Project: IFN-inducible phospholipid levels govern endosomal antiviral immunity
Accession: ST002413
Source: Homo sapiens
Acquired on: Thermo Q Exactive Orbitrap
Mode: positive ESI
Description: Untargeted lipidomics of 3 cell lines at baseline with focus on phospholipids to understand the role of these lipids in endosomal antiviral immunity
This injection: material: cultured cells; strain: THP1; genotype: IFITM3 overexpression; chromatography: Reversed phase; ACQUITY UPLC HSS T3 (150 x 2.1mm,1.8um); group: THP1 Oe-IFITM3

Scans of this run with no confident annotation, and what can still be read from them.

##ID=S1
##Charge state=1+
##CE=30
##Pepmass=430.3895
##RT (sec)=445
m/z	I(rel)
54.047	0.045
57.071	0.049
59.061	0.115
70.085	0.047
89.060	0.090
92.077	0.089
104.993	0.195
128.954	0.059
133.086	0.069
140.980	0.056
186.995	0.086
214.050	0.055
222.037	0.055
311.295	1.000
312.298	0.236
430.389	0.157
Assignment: Tentative composition C25H52NO4+. A better scan would help confirm this. Confidence 0.87.
Chance of each structure for C25H52NO4 [M]+: bis(2-hydroxyethyl)-methyl-(2-octadecanoyloxyethyl)azanium, CCCCCCCCCCCCCCCCCC(=O)OCC[N+](C)(CCO)CCO, p=0.17 | not listed, p=0.83
Peaks: 430.389: C25H52NO4+ (precursor) | 311.295: C20H39O2+ | 57.071: C4H9+

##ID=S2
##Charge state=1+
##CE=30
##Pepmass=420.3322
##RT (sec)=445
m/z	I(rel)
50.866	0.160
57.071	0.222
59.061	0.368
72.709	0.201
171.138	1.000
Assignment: Tentative composition C22H46NO6+. A better scan would help confirm this. Confidence 0.71.
Chance of each structure for C22H42O6 [M+NH4]+: Triethylene glycol bis(2-ethylhexanoate), CCCCC(CC)C(=O)OCCOCCOCCOC(=O)C(CC)CCCC, p=0.17 | not listed, p=0.83
Peaks: 171.138: C10H19O2+ | 57.071: C4H9+

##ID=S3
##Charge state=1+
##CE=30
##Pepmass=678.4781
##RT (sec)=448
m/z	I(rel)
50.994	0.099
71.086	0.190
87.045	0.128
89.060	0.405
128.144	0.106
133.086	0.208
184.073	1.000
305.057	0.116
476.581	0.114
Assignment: By mass alone: 128.144 C8H18N+, 89.060 C4H9O2+, 87.045 C4H7O2+, 71.086 C5H11+. Possible markers: 89.060 (polyethylene glycol unit). No formula scored well. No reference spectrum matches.

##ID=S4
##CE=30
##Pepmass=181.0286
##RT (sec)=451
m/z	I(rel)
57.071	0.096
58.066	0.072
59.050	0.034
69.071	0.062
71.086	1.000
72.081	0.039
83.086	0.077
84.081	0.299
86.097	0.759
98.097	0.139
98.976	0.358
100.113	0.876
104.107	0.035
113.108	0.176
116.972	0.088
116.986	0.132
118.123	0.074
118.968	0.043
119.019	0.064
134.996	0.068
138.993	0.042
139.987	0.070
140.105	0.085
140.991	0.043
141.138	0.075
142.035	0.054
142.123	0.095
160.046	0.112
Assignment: By mass alone: 69.071 C5H9+, 58.066 C3H8N+, 57.071 C4H9+. No formula scored well. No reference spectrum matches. The spectrum may be mixed.

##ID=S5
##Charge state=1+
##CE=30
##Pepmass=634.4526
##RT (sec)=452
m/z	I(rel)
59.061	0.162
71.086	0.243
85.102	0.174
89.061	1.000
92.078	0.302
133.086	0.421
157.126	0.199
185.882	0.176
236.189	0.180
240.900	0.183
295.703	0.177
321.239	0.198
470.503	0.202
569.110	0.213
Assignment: [M+NH4]+ of C33H60O10, probably Nonoxynol-9, CCCCCCCCCc1ccc(OCCOCCOCCOCCOCCOCCOCCOCCOCCO)cc1. Much of the strong signal is not assigned to this ion.

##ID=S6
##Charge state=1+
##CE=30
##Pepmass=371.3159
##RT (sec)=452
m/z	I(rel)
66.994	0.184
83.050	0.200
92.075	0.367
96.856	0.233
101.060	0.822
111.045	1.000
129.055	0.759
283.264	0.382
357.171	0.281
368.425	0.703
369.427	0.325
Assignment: [M+H]+ of C22H42O4, probably Di(2-ethylhexyl) adipate, CCCCC(CC)COC(=O)CCCCC(=O)OCC(CC)CCCC. Confidence 0.78.
Chance of each structure for C22H42O4 [M+H]+: Di(2-ethylhexyl) adipate, CCCCC(CC)COC(=O)CCCCC(=O)OCC(CC)CCCC, p=0.78 | Dioctyl adipate, CCCCCCCCOC(=O)CCCCC(=O)OCCCCCCCC, p=0.05 | not listed, p=0.17
Peaks: 283.264: C18H35O2+ | 129.055: C6H9O3+ | 111.045: C6H7O2+ | 101.060: C5H9O2+ | 83.050: C5H7O+

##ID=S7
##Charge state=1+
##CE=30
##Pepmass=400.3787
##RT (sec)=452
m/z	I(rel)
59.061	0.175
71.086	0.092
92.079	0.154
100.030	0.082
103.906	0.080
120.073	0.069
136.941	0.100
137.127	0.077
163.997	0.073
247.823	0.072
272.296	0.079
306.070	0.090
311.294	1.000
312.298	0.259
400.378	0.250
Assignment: Composition C24H50NO3+; not identified further. A better scan would help confirm this.

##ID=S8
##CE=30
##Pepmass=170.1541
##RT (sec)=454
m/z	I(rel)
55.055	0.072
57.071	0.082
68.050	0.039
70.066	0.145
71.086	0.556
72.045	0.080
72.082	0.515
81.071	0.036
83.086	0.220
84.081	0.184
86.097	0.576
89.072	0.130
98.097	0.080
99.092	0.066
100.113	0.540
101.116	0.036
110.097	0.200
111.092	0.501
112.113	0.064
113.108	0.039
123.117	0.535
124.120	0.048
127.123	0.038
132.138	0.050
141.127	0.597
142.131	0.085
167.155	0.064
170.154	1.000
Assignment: Ion C10H20NO+, likely [M+H]+ of C10H19NO; structure open. Confidence 0.84.
Peaks: 170.154: C10H20NO+ (precursor) | 141.127: C9H17O+ | 132.138: C7H18NO+ | 123.117: C9H15+ | 112.113: C7H14N+ | 110.097: C7H12N+ | 100.113: C6H14N+ | 98.097: C6H12N+ | 86.097: C5H12N+ | 84.081: C5H10N+ | 83.086: C6H11+ | 81.071: C6H9+ | 72.082: C4H10N+ | 72.045: C3H6NO+ | 71.086: C5H11+ | 70.066: C4H8N+ | 68.050: C4H6N+ | 57.071: C4H9+ | 55.055: C4H7+

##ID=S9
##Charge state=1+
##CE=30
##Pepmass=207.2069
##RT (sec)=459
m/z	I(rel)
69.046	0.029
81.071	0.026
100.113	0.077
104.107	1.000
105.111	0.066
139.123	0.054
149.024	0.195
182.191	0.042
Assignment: The ion at 104.107 would be the monomer if this is a proton-bound dimer. By mass alone: 104.107 C5H14NO+. Possible markers: 104.107 (choline). No formula scored well. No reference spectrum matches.

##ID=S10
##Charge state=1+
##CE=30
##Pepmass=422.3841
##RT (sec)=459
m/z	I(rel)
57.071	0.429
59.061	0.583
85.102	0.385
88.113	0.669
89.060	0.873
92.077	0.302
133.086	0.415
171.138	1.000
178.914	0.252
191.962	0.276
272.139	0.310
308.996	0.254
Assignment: Tentative composition C23H52NO5+. Confidence 0.79.
Peaks: 171.138: C10H19O2+ | 85.102: C6H13+ | 57.071: C4H9+

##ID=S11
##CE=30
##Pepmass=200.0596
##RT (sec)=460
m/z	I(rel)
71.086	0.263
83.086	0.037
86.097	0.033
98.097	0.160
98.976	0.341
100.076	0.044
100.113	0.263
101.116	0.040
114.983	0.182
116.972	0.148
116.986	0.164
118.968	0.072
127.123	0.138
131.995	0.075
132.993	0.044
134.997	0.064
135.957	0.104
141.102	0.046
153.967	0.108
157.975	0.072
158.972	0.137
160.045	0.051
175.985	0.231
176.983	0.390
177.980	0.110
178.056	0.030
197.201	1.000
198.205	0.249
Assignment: By mass alone: 71.086 C5H11+. No formula scored well. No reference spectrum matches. The spectrum may be mixed.

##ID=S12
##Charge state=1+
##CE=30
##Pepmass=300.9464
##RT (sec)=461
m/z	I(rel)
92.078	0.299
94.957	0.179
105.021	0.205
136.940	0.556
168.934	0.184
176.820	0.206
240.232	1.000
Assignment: Reads as salt cluster ion (C4H9O8PNa2K+). A better scan would help confirm this. Confidence 0.81. The spectrum may be mixed.

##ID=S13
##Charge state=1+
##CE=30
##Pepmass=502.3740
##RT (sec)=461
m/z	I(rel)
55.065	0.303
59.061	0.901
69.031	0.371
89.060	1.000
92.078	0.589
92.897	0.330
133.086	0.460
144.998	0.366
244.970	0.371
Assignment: Tentative composition C27H52NO7+. Much of the strong signal is not assigned to this ion.

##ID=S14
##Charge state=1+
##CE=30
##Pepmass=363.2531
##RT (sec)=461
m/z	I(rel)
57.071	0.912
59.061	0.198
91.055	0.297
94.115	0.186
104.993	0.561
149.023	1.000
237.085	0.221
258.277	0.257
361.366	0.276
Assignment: By mass alone: 91.055 C7H7+, 59.061 C2H7N2+, 57.071 C4H9+. Possible markers: 91.055 (benzyl or tropylium). No formula scored well. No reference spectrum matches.

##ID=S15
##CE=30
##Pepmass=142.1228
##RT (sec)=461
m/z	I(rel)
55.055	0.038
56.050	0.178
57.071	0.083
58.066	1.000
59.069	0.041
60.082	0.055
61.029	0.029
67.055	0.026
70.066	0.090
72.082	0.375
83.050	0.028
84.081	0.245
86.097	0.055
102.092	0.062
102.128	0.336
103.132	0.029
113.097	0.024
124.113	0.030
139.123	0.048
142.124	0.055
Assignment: Ion C8H16NO+, likely [M+H]+ of C8H15NO; structure open. Confidence 0.80. The spectrum may be mixed.
Peaks: 142.124: C8H16NO+ (precursor) | 102.092: C5H12NO+ | 86.097: C5H12N+ | 84.081: C5H10N+ | 72.082: C4H10N+ | 70.066: C4H8N+ | 60.082: C3H10N+ | 58.066: C3H8N+ | 57.071: C4H9+ | 56.050: C3H6N+

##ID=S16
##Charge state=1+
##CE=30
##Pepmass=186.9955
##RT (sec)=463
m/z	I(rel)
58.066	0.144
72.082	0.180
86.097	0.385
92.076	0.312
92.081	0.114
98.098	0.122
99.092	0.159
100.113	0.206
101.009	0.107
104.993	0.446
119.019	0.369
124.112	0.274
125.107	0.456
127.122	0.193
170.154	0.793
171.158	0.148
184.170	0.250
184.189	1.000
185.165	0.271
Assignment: No formula scored well. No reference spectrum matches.

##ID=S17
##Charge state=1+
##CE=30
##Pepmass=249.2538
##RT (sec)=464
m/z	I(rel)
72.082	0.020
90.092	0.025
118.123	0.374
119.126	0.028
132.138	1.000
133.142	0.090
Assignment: By mass alone: 132.138 C7H18NO+, 118.123 C6H16NO+. No formula scored well. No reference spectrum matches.

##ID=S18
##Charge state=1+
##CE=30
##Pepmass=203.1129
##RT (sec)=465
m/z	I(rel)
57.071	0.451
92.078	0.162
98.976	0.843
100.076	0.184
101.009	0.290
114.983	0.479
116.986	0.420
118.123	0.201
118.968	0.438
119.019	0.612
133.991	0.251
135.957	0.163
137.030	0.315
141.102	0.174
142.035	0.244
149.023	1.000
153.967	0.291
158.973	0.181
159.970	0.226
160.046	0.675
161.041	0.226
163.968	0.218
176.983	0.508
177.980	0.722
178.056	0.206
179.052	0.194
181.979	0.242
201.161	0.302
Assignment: By mass alone: 100.076 C5H10NO+. No formula scored well. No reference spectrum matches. The spectrum may be mixed.

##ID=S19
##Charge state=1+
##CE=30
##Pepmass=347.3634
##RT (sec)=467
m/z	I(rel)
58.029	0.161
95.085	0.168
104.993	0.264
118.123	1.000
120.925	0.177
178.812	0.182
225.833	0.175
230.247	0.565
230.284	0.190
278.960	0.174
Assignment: By mass alone: 118.123 C6H16NO+, 95.085 C7H11+, 58.029 C2H4NO+. No formula scored well. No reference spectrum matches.
